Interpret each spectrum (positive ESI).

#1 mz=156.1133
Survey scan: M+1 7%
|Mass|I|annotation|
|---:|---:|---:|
|111.0918|100|C6H11N2+ loss of CH3NO|
|156.1134|19|C7H14N3O+ (precursor)|
|84.0810|14|C5H10N+ loss of C2H4N2O|
|112.0758|7|C6H10NO+ loss of CH4N2|
Annotation?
Ion C7H14N3O+, likely [M+H]+ of C7H13N3O; structure open. Estimated probability 0.71. RT 8 s. CE 30.

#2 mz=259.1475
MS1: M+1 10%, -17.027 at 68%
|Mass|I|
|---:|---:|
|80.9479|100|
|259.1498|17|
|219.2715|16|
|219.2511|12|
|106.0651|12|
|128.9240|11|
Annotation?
Ion formula probably C12H23N2O2S+. This ion alone may not settle the call. RT 9 s. CE 30.

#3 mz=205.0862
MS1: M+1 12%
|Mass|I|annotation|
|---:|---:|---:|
|149.0236|100|C8H5O3+ loss of C4H8|
What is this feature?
Ion formula C12H13O3+; adduct and structure open. Estimated probability 0.96. RT 10 s. CE 30.

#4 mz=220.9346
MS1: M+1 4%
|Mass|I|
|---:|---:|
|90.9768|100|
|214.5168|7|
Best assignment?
Reads as inorganic or metal-containing ion. Estimated probability 0.80. RT 11 s. CE 30.

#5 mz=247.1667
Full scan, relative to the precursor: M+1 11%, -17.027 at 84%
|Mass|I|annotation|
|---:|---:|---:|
|124.0871|100|C6H10N3+|
What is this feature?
Ion formula probably C12H19N6+. Estimated probability 0.74. RT 14 s. CE 30.

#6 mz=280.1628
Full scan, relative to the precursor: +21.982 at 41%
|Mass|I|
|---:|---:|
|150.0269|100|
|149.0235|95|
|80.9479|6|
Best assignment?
Ion formula C16H23O4+; adduct and structure open. What was isolated is the M+1 isotope of that ion. RT 16 s. CE 30.

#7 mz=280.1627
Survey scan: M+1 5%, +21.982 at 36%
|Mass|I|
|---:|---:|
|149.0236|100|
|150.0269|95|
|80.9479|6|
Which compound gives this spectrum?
[M+H]+ of C16H22O4; a weak lead is Dibutyl phthalate, CCCCOC(=O)c1ccccc1C(=O)OCCCC or something close to it. Class: Benzene and substituted derivatives. What was isolated is the M+1 isotope of that ion. Estimated probability 0.54. RT 21 s. CE 30.

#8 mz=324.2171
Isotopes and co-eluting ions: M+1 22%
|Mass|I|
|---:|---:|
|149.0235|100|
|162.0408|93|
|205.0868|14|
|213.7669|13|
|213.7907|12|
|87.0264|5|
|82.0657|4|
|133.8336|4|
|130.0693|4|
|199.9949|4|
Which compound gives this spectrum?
[M+NH4]+ of C18H26O4; a weak lead is 2-O-(3-methylbutyl) 1-O-pentyl benzene-1,2-dicarboxylate, CCCCCOC(=O)c1ccccc1C(=O)OCCC(C)C or something close to it. Some main peaks are unassigned, so the spectrum may be mixed. RT 22 s. CE 30.

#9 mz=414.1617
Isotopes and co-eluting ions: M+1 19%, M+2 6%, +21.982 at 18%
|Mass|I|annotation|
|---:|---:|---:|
|138.1279|100|C9H16N+|
|96.0809|84|C6H10N+|
|184.1157|72|C10H18NS+|
|252.1089|67|C10H22NO2S2+|
|136.1123|36|C9H14N+|
|134.0966|29|C9H12N+|
|170.1001|24|C9H16NS+|
|185.1236|23||
|110.0965|21|C7H12N+|
|83.0731|16||
|85.0286|8|C4H5O2+|
|202.1262|8|C10H20NOS+|
|96.9778|6|CH5OS2+|
|82.0653|5|C5H8N+|
|93.0702|4|C7H9+|
What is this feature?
Ion C16H32NO7S2+, likely [M+H]+ of C16H31NO7S2; structure open. Estimated probability 0.76. RT 22 s. CE 30.
Ranked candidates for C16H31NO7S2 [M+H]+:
- CS(=O)CCCCCCCCC(=NO)SC1OC(CO)C(O)C(O)C1O 15%
- none of these 85%

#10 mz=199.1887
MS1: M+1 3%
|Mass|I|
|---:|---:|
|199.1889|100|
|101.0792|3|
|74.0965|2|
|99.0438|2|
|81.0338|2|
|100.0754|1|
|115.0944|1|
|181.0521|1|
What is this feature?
Ion formula C12H24NO+; adduct and structure open. What was isolated is the M+1 isotope of that ion. RT 23 s. CE 30.

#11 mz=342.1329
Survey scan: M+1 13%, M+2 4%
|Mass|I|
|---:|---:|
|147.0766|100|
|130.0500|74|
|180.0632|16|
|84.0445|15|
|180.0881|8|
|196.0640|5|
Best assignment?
By mass alone: 147.0766 C5H11N2O3+, 130.0500 C5H8NO3+, 84.0445 C4H6NO+. Tentative formulas, best first: C13H21N5O4P+, score 0.25. RT 23 s. CE 30.

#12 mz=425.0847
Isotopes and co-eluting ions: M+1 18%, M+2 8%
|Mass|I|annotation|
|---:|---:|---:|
|425.0847|100|C20H18NaO9+ (precursor)|
|263.0314|12|C14H8NaO4+|
|217.2374|4||
|217.2167|3||
|165.1695|2||
|94.9063|2||
What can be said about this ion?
Ion formula probably C20H18NaO9+. Estimated probability 0.70. RT 24 s. CE 30.
Ranked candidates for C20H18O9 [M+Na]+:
- Alizarin-2-glucopyranoside, O=C1c2ccccc2C(=O)c2c1ccc(OC1OC(CO)C(O)C(O)C1O)c2O 19%
- O=C1c2cccc(O)c2C(=O)c2c(OC3OC(CO)C(O)C(O)C3O)cccc21 6%
- none of these 75%

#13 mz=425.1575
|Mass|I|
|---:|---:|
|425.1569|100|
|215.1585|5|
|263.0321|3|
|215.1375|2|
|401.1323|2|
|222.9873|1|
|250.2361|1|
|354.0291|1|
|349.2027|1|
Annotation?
Ion formula probably C22H26NaO7+. This scan alone may not settle the call. The spectrum may be mixed. RT 25 s. CE 30.

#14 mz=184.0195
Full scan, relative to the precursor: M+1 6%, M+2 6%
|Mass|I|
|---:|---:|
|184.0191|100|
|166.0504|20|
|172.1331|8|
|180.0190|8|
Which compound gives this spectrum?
Ion formula C6H11KNOS+; adduct and structure open. This ion alone may not settle the call. RT 25 s. CE 30.

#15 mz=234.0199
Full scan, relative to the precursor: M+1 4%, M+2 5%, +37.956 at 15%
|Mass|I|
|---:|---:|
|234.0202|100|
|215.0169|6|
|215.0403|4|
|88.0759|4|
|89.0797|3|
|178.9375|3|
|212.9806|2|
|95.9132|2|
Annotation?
Ion formula C6H13KNO4S+; adduct and structure open. This ion alone may not settle the call. RT 26 s. CE 30.

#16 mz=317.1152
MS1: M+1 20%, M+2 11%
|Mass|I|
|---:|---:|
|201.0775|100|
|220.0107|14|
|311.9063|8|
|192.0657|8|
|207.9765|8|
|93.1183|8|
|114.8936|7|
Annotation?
Ion formula C16H22KO4+; adduct and structure open. This ion alone may not settle the call. RT 26 s. CE 30.

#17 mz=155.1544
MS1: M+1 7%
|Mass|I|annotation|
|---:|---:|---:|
|155.1544|100|C9H19N2+ (precursor)|
|73.0762|23|C3H9N2+ loss of C6H10|
|83.0855|2|C6H11+ loss of C3H8N2|
Which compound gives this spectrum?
Ion C9H19N2+, likely [M+H]+ of C9H18N2; structure open. Estimated probability 0.82. RT 26 s. CE 30.

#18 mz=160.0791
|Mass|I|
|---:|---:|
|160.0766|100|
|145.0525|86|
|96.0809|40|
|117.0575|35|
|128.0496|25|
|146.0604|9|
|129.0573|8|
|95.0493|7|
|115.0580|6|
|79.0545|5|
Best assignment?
By mass alone: 96.0809 C6H10N+. The spectrum may be mixed. RT 28 s. CE 30.

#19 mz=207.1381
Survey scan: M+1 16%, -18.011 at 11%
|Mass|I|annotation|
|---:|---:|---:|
|175.0392|100||
|95.0857|46|C7H11+|
|207.1381|43|C13H19O2+ (precursor)|
|119.0493|43|C8H7O+ loss of C5H12O|
|147.0442|43||
|123.0806|42|C8H11O+ loss of C5H8O|
|149.0964|29|C10H13O+ loss of C3H6O|
|189.1275|21|C13H17O+ loss of H2O|
|91.0544|15|C7H7+|
|161.1325|13|C12H17+ loss of CH2O2|
|147.1171|12|C11H15+ loss of C2H4O2|
|189.0950|12||
|165.1278|11|C11H17O+ loss of C2H2O|
|121.1015|11||
|119.0857|11|C9H11+ loss of C4H8O2|
|107.0857|11|C8H11+|
|163.1120|10|C11H15O+ loss of C2H4O|
|109.0648|8|C7H9O+ loss of C6H10O|
|123.1170|8|C9H15+ loss of C4H4O2|
|135.1169|7|C10H15+ loss of C3H4O2|
|85.0649|7|C5H9O+|
|151.0755|6|C9H11O2+ loss of C4H8|
|105.0703|6|C8H9+|
|157.0396|6||
|113.0599|5|C6H9O2+ loss of C7H10|
|192.0415|5||
|147.0800|5|C10H11O+ loss of C3H8O|
|85.0284|5|C4H5O2+|
Which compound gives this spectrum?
Ion formula C13H19O2+; adduct and structure open. Estimated probability 0.98. RT 28 s. CE 30.
Ranked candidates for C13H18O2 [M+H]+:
- 3,5,5-trimethyl-4-[(E)-3-oxobut-1-enyl]cyclohex-2-en-1-one, CC(=O)C=CC1C(C)=CC(=O)CC1(C)C 8%
- 4-Oxo-b-ionone, CC(=O)C=CC1=C(C)C(=O)CCC1(C)C 3%
- none of these 89%

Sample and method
Species: Arabidopsis thaliana
MS platform: Thermo Q Exactive HF hybrid Orbitrap
Method: lipidomics, CSH C18, positive mode
Material: plant tissue
Project: Arabidopsis Nit1 knockout metabolomics
